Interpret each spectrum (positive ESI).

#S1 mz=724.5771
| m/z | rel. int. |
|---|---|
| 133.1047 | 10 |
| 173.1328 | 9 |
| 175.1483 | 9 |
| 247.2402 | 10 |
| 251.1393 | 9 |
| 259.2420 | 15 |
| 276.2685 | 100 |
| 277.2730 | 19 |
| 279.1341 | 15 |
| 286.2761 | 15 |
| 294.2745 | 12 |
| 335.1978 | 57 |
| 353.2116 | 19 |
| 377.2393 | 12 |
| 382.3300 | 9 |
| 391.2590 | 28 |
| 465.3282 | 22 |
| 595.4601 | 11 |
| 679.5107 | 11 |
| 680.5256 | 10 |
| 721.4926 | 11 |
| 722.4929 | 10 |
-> Fragments with one fitting formula: 173.1328 C13H17+. Formula: undetermined. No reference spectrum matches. Elutes at 543 s.

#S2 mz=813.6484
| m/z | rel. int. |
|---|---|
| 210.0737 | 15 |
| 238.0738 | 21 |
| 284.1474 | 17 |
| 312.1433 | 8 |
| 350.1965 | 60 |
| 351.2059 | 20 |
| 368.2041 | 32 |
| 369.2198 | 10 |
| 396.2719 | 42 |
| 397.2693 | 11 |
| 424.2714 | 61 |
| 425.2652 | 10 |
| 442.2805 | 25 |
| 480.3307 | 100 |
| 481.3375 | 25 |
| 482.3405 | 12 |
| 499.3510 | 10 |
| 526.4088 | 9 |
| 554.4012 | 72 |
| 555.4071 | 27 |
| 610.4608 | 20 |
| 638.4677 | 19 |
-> Formula: undetermined. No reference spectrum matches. Elutes at 589 s.

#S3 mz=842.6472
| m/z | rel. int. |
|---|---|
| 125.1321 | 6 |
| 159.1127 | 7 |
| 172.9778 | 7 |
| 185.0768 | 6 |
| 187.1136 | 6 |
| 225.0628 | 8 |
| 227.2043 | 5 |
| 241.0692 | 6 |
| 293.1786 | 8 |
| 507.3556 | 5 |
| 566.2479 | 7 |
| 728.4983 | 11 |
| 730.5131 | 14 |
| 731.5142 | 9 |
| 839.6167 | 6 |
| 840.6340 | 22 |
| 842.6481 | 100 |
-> Fragments with one fitting formula: 159.1127 C7H15N2O2+, 125.1321 C9H17+. Formula: undetermined. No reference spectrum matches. Elutes at 658 s.

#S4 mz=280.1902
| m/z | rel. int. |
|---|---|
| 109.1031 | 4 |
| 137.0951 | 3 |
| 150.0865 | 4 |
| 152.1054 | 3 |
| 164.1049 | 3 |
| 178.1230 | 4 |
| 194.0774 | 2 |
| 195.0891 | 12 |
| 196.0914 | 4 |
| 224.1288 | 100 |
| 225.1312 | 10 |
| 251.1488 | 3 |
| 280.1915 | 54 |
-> C16H26NO3+; most likely C16H25NO3 as [M+H]+. No structure assigned. A better scan would help confirm this. (p = 0.91). Elutes at 360 s.
Ranked candidates for C16H25NO3 [M+H]+: Axomadol, COc1cccc(C2(O)CC(O)CCC2CN(C)C)c1 (0.38) | other (0.62)
Annotated peaks: m/z 195.0891 C10H13NO3+• | m/z 224.1288 C12H18NO3+ (C4H8 lost) | m/z 280.1915 precursor

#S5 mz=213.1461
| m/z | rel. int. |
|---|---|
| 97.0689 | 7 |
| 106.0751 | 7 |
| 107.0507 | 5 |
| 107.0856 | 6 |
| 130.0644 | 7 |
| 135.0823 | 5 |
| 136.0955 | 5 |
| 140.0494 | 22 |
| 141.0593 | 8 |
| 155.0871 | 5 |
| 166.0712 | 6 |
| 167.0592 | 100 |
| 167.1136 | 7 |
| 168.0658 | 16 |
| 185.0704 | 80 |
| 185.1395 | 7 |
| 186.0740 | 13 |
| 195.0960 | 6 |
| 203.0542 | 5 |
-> Formula: undetermined. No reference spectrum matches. Elutes at 248 s.

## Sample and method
Organism: Atta texana
Instrument: maXis
Study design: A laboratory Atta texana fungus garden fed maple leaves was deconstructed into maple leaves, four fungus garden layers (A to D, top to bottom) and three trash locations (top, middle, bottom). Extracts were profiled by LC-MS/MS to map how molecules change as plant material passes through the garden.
Run details: method: C18 reversed phase LC, maXis Q-TOF, ESI positive; extract: dichloromethane-methanol (2:1); setting: fungus garden layer D; material: fungus garden
Study: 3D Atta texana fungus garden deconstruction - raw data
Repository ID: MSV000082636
